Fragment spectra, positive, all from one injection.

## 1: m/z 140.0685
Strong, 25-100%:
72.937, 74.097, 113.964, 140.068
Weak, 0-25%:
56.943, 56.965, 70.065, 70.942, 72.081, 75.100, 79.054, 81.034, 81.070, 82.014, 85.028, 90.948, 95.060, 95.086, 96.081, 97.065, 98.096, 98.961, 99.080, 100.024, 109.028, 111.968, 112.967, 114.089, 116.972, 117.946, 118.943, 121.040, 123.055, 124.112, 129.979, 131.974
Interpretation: Fragments with one fitting formula: 72.081 C4H10N+, 70.065 C4H8N+. Retention time: 4.4 min.

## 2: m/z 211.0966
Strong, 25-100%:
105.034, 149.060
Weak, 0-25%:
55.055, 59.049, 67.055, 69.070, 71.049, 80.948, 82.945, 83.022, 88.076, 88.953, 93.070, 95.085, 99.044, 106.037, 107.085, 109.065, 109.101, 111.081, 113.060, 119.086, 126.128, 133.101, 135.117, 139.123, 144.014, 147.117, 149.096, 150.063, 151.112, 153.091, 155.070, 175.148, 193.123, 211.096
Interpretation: Tentatively 2-(2-Hydroxyethoxy)ethyl benzoate, O=C(OCCOCCO)c1ccccc1 or a related isomer (C11H14O4, [M+H]+). Likely class: Benzene and substituted derivatives. (p = 0.52). Retention time: 4.3 min.
Possible structures for C11H14O4 [M+H]+ (probability): 2-(2-Hydroxyethoxy)ethyl benzoate, O=C(OCCOCCO)c1ccccc1 0.50; not listed 0.50
Fragment ions: m/z 211.096 precursor; m/z 149.060 C9H9O2+ loss of C2H6O2; m/z 133.101 C10H13+ loss of CH2O4; m/z 119.086 C9H11+ loss of C2H4O4; m/z 111.081 C7H11O+ loss of C4H4O3; m/z 109.101 C8H13+ loss of C3H2O4; m/z 107.085 C8H11+ loss of C3H4O4; m/z 105.034 C7H5O+ loss of C4H10O3; m/z 99.044 C5H7O2+ loss of C6H8O2; m/z 95.085 C7H11+ loss of C4H4O4; m/z 93.070 C7H9+ loss of C4H6O4; m/z 69.070 C5H9+ loss of C6H6O4

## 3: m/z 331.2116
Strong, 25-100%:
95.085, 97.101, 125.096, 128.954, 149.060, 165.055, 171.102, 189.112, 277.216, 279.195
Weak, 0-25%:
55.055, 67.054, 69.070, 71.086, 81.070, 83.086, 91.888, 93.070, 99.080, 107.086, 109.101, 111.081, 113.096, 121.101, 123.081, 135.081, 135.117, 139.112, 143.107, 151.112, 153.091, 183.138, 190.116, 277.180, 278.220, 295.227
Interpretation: C17H31O6+; most likely C17H30O6 as [M+H]+. No structure assigned. (p = 0.71). Retention time: 4.4 min.
Fragment ions: m/z 277.180 C17H25O3+ loss of 3 H2O; m/z 189.112 C9H17O4+ loss of C8H14O2; m/z 183.138 C11H19O2+ loss of C6H12O4; m/z 171.102 C9H15O3+ loss of C8H16O3; m/z 165.055 C9H9O3+ loss of C8H22O3; m/z 153.091 C9H13O2+ loss of C8H18O4; m/z 151.112 C10H15O+ loss of C7H16O5; m/z 149.060 C9H9O2+ loss of C8H22O4; m/z 143.107 C8H15O2+ loss of C9H16O4; m/z 139.112 C9H15O+ loss of C8H16O5; m/z 135.117 C10H15+ loss of C7H16O6; m/z 135.081 C9H11O+ loss of C8H20O5; m/z 125.096 C8H13O+; m/z 123.081 C8H11O+; m/z 121.101 C9H13+; m/z 113.096 C7H13O+; m/z 111.081 C7H11O+; m/z 109.101 C8H13+; m/z 107.086 C8H11+; m/z 99.080 C6H11O+; m/z 97.101 C7H13+; m/z 95.085 C7H11+; m/z 93.070 C7H9+; m/z 83.086 C6H11+; m/z 81.070 C6H9+; m/z 71.086 C5H11+; m/z 69.070 C5H9+; m/z 67.054 C5H7+; m/z 55.055 C4H7+

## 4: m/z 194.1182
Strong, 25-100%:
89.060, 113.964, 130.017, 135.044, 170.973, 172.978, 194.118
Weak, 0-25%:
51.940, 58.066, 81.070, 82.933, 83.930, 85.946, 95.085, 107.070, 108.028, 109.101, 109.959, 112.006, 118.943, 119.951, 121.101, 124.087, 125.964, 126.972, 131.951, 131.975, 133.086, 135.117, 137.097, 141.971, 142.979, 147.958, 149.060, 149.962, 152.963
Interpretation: Composition C11H16NO2+; not identified further. A better scan would help confirm this. Retention time: 4.3 min.

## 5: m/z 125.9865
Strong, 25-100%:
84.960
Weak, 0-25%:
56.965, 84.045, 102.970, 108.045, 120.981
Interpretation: Reads as calcium adduct ion (CaC3H4NO2+). (p = 0.65). Retention time: 4.3 min.

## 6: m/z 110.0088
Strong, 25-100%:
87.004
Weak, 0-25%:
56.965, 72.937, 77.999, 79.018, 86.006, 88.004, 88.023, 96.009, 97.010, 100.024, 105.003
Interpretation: Reads as magnesium adduct ion (MgC3H4NO2+). (p = 0.94). Retention time: 4.4 min.

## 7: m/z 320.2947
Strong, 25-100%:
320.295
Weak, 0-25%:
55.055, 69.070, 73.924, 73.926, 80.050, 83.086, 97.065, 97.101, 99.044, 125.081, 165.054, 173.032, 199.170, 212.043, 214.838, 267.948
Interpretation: Tentative composition C21H38NO+. A better scan would help confirm this. (p = 0.77). Retention time: 4.2 min.
Possible structures (probability): 1-pyridin-1-ium-1-ylhexadecan-3-ol, CCCCCCCCCCCCCC(O)CC[n+]1ccccc1 as [M]+ 0.12; CCCCCCC=CC=CCCCCCCCC1=NCC(C)O1 as [M+H]+ 0.03; not listed 0.85
Fragment ions: m/z 320.295 precursor; m/z 97.101 C7H13+; m/z 97.065 C6H9O+; m/z 83.086 C6H11+; m/z 80.050 C5H6N+; m/z 69.070 C5H9+; m/z 55.055 C4H7+

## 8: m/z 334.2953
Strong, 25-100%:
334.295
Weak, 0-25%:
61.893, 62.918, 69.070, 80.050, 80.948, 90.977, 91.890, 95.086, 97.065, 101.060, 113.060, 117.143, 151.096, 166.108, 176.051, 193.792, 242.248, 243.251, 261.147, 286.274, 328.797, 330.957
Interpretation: Tentative composition C18H40NO4+. (p = 0.76). Retention time: 4.3 min.
Fragment ions: m/z 334.295 precursor; m/z 286.274 C17H36NO2+ loss of CH4O2; m/z 242.248 C15H32NO+ loss of C3H8O3; m/z 166.108 C6H16NO4+ loss of C12H24; m/z 151.096 C6H15O4+ loss of C12H25N; m/z 113.060 C6H9O2+; m/z 101.060 C5H9O2+; m/z 97.065 C6H9O+; m/z 95.086 C7H11+; m/z 80.050 C5H6N+; m/z 69.070 C5H9+

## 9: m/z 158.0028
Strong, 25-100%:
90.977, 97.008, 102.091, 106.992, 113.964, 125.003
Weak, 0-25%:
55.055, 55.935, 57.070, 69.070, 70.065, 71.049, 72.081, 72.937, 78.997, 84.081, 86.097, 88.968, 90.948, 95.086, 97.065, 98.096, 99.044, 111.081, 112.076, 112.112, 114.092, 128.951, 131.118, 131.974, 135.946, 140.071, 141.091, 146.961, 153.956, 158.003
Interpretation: Unassigned. Retention time: 4.3 min.

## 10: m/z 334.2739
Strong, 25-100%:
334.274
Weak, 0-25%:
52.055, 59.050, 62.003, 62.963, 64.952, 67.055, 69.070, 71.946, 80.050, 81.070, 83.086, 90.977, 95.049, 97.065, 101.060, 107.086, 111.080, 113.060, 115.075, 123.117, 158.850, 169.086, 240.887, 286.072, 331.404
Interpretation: Tentatively 16-pyridin-1-ium-1-ylhexadecanoic acid, O=C(O)CCCCCCCCCCCCCCC[n+]1ccccc1 or a related isomer (C21H36NO2, [M]+). (p = 0.65). Retention time: 4.2 min.
Possible structures for C21H36NO2 [M]+ (probability): 16-pyridin-1-ium-1-ylhexadecanoic acid, O=C(O)CCCCCCCCCCCCCCC[n+]1ccccc1 0.65; not listed 0.35
Fragment ions: m/z 334.274 precursor; m/z 123.117 C9H15+; m/z 115.075 C6H11O2+; m/z 113.060 C6H9O2+; m/z 111.080 C7H11O+; m/z 107.086 C8H11+; m/z 101.060 C5H9O2+; m/z 97.065 C6H9O+; m/z 95.049 C6H7O+; m/z 83.086 C6H11+; m/z 81.070 C6H9+; m/z 80.050 C5H6N+; m/z 69.070 C5H9+; m/z 67.055 C5H7+; m/z 59.050 C3H7O+

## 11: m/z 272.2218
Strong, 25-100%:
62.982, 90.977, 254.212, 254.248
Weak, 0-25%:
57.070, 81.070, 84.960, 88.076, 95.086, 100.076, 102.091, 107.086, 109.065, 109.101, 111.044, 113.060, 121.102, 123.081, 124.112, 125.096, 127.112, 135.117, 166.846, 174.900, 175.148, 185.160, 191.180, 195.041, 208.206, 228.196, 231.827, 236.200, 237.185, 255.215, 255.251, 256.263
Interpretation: Composition C15H30NO3+; not identified further. Some main peaks are unassigned, so the spectrum may be mixed. Retention time: 4.3 min.

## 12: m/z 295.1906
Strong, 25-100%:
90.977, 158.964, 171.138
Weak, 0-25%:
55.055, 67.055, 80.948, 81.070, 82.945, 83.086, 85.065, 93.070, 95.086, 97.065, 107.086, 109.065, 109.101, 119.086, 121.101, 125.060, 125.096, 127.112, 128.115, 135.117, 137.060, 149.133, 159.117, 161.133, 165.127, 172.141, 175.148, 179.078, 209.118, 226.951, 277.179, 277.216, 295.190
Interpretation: Tentative composition C17H27O4+. Some main peaks are unassigned, so the spectrum may be mixed. Retention time: 4.4 min.

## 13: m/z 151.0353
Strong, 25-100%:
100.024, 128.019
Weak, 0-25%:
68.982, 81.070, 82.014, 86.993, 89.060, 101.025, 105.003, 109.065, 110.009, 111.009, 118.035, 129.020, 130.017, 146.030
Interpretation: Reads as magnesium adduct ion (MgC5H7N2O2+). (p = 0.79). Retention time: 4.2 min.

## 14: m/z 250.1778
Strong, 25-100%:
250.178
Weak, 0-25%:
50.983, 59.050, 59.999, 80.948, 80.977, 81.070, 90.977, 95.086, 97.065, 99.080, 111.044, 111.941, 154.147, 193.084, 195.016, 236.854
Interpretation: Composition C13H25NNaO2+; not identified further. Another ion of the same compound would help confirm this. Retention time: 4.4 min.

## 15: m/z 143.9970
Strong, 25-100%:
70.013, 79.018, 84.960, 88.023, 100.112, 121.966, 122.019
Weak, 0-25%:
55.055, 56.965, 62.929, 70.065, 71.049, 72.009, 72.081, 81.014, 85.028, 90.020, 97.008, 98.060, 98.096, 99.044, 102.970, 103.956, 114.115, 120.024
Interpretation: Fragments with one fitting formula: 79.018 C5H3O+. Retention time: 4.4 min.

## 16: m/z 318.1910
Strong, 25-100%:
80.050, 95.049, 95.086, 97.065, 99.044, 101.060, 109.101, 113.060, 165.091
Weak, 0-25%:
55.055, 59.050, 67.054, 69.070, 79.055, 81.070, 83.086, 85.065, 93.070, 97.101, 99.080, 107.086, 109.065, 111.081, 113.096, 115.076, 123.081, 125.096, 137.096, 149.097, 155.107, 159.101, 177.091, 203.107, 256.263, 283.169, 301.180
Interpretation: Tentative composition C15H28NO6+. (p = 0.83). Retention time: 4.3 min.
Fragment ions: m/z 203.107 C13H15O2+ loss of C2H13NO4; m/z 165.091 C10H13O2+ loss of C5H15NO4; m/z 159.101 C8H15O3+ loss of C7H13NO3; m/z 155.107 C9H15O2+ loss of C6H13NO4; m/z 149.097 C10H13O+ loss of C5H15NO5; m/z 137.096 C9H13O+ loss of C6H15NO5; m/z 125.096 C8H13O+ loss of C7H15NO5; m/z 123.081 C8H11O+ loss of C7H17NO5; m/z 115.076 C6H11O2+; m/z 113.096 C7H13O+; m/z 113.060 C6H9O2+; m/z 111.081 C7H11O+; m/z 109.101 C8H13+; m/z 109.065 C7H9O+; m/z 107.086 C8H11+; m/z 101.060 C5H9O2+; m/z 99.080 C6H11O+; m/z 99.044 C5H7O2+; m/z 97.101 C7H13+; m/z 97.065 C6H9O+; m/z 95.086 C7H11+; m/z 95.049 C6H7O+; m/z 93.070 C7H9+; m/z 85.065 C5H9O+; m/z 83.086 C6H11+; m/z 81.070 C6H9+; m/z 80.050 C5H6N+; m/z 79.055 C6H7+; m/z 69.070 C5H9+; m/z 67.054 C5H7+; m/z 59.050 C3H7O+; m/z 55.055 C4H7+

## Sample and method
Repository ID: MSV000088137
